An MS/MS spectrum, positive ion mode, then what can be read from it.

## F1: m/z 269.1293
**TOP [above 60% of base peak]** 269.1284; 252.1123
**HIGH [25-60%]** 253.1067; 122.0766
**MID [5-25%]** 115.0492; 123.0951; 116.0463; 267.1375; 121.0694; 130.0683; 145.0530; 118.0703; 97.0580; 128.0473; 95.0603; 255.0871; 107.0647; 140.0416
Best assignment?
Ion formula probably C16H17N2O2+. Some main peaks are unassigned, so the spectrum may be mixed. tR 8.9 min.

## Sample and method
Sample origin: Paracoccus homiensis
Acquired on: micrOTOF-Q II
This injection: extract: ethyl acetate; medium: A1 liquid medium; method: C18 reverse phase, ESI positive, micrOTOF-Q II; material: bacterial culture extract; insecticidal activity class: C
Dataset: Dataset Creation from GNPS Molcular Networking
Tags: Marine, Bacteria
